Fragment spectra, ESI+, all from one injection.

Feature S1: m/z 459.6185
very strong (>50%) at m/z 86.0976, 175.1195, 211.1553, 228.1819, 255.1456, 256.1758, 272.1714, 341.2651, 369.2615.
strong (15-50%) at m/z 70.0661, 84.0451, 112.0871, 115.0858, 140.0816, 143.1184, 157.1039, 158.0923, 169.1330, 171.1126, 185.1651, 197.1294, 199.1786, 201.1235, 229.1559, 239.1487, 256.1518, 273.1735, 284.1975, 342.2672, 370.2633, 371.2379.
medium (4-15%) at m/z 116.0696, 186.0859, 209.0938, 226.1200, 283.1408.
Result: By mass alone: 158.0923 C6H12N3O2+, 143.1184 C7H15N2O+, 140.0816 C6H10N3O+, 112.0871 C5H10N3+, 84.0451 C4H6NO+. Retention 232 s.

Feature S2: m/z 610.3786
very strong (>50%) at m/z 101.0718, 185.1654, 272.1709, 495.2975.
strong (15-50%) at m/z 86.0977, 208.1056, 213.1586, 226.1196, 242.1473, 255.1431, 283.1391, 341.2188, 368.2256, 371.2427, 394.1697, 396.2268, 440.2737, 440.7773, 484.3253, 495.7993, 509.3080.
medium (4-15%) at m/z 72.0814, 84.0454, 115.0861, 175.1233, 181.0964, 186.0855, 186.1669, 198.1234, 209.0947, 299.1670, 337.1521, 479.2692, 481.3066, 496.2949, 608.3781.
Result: By mass alone: 115.0861 C5H11N2O+, 101.0718 C4H9N2O+, 72.0814 C4H10N+. Retention 241 s.

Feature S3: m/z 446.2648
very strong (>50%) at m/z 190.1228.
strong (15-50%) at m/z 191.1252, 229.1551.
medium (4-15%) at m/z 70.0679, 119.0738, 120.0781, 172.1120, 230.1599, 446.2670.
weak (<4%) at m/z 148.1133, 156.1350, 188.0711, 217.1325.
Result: Best ion formula, uncertain: C24H36N3O5+. Retention 249 s.
Peak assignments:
- m/z 119.0738 C8H9N+•
- m/z 172.1120 C12H14N+
- m/z 190.1228 C12H16NO+
- m/z 229.1551 C11H21N2O3+
- m/z 446.2670 C24H36N3O5+ (precursor)

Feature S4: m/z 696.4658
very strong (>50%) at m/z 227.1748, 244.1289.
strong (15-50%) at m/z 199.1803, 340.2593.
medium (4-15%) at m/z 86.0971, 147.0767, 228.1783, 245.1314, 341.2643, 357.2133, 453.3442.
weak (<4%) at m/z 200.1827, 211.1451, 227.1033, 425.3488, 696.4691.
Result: By mass alone: 147.0767 C5H11N2O3+, 86.0971 C5H12N+. Retention 255 s.

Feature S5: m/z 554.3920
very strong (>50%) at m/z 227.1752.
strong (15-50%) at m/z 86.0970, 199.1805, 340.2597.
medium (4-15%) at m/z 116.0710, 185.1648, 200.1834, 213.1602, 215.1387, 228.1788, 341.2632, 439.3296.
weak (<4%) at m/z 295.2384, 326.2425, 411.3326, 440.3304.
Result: By mass alone: 116.0710 C5H10NO2+, 86.0970 C5H12N+. Retention 263 s.

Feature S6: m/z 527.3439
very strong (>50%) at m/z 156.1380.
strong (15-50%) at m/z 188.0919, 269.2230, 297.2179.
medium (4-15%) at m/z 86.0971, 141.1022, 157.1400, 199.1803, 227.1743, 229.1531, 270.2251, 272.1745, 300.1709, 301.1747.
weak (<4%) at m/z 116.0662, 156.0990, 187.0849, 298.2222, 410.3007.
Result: By mass alone: 141.1022 C7H13N2O+, 86.0971 C5H12N+. Retention 268 s.

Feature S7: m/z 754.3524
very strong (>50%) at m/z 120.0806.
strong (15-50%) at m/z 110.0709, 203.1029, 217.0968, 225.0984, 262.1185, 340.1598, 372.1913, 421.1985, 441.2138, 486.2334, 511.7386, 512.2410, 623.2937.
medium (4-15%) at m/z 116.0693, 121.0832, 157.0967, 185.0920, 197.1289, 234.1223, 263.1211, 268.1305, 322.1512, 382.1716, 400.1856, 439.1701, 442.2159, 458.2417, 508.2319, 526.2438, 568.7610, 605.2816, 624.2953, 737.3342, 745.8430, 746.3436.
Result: By mass alone: 120.0806 C8H10N+, 110.0709 C5H8N3+. Retention 269 s.

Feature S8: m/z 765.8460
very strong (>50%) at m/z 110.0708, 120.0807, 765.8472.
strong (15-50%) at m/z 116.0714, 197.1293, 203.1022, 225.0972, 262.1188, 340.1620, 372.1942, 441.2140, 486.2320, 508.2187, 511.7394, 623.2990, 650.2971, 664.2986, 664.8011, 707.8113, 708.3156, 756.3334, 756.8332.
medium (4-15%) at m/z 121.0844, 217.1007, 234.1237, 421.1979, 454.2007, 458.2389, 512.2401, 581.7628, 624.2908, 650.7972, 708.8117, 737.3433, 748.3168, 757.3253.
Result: By mass alone: 120.0807 C8H10N+, 116.0714 C5H10NO2+, 110.0708 C5H8N3+. Retention 270 s.

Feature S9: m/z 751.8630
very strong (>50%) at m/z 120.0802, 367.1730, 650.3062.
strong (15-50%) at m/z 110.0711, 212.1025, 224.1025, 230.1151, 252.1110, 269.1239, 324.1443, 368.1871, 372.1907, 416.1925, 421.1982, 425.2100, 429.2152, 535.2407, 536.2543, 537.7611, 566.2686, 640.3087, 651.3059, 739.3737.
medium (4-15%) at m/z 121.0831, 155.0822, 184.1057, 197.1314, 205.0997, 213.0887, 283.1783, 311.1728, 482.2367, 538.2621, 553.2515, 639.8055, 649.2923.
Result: By mass alone: 120.0802 C8H10N+, 110.0711 C5H8N3+. Retention 276 s.

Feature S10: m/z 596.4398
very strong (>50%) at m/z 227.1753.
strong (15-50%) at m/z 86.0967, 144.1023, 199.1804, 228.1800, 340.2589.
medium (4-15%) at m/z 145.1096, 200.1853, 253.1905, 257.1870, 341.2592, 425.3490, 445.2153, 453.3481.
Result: By mass alone: 144.1023 C7H14NO2+, 86.0967 C5H12N+. Retention 318 s.

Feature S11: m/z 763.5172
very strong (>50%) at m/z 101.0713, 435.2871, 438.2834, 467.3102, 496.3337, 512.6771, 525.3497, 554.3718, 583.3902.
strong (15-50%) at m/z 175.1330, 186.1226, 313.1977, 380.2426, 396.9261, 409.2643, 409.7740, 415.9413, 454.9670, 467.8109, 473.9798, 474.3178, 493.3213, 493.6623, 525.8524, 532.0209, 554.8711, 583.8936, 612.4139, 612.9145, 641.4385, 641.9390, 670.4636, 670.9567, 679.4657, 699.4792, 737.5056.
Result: By mass alone: 101.0713 C4H9N2O+. Retention 710 s.

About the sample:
Source given for the study: food metagenome
MS platform: maXis
Sample metadata: method: dilution 1x; material: Unoaked sake
Project: GFOP - subsets - Qemistree
Keywords: food, global foodomics
